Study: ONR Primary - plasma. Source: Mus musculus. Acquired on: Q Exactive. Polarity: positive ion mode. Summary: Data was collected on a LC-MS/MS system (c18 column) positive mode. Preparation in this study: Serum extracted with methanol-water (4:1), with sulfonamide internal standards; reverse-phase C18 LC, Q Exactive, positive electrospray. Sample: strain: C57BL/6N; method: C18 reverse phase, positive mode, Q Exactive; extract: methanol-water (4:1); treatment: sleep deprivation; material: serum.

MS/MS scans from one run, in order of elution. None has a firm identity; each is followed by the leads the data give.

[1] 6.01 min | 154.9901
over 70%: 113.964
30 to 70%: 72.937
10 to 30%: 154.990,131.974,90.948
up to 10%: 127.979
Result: Likely inorganic or metal-containing ion. (p = 0.80)

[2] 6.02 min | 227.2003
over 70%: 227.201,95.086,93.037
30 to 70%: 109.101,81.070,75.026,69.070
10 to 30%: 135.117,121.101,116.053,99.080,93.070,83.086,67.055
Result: Ion C14H27O2+, likely [M+H]+ of C14H26O2; structure open. (p = 0.82).
Annotated peaks: 67.055: C5H7+; 69.070: C5H9+; 81.070: C6H9+; 83.086: C6H11+; 93.070: C7H9+; 95.086: C7H11+; 99.080: C6H11O+; 109.101: C8H13+; 121.101: C9H13+; 227.201: C14H27O2+ (precursor)

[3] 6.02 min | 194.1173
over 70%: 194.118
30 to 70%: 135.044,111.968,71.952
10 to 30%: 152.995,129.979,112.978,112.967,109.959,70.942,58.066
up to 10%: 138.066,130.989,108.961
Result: Ion C11H16NO2+, likely [M]+ of C11H16NO2; structure open.

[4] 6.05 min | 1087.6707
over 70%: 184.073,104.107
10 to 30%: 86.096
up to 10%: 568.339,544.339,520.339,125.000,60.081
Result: Tentative composition C56H101N2O14P2+. (p = 0.59).
Annotated peaks: 60.081: C3H10N+; 86.096: C5H12N+; 104.107: C5H14NO+; 125.000: C2H6O4P+; 184.073: C5H15NO4P+

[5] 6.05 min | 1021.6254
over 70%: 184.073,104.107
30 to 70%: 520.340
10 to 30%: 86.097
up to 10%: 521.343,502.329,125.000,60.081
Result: Fragments with one fitting formula: 104.107 C5H14NO+, 86.097 C5H12N+. Possible markers: 104.107 (choline). No confident formula. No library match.

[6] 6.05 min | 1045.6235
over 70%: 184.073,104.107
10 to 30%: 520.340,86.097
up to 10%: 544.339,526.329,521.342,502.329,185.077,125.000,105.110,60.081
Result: Fragments with one fitting formula: 104.107 C5H14NO+, 86.097 C5H12N+. Possible markers: 104.107 (choline). No confident formula. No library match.

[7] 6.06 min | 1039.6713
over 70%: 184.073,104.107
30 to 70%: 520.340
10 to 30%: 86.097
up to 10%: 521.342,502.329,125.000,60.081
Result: Tentative composition C52H101N2O14P2+. Class: Glycerophospholipids. (p = 0.80).
Annotated peaks: 60.081: C3H10N+; 86.097: C5H12N+; 104.107: C5H14NO+; 125.000: C2H6O4P+; 184.073: C5H15NO4P+; 502.329: C26H49NO6P+

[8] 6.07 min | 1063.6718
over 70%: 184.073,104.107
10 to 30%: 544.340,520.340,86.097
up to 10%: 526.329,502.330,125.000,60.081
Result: Fragments with one fitting formula: 104.107 C5H14NO+, 86.097 C5H12N+, 60.081 C3H10N+. Possible markers: 104.107 (choline). No confident formula. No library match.
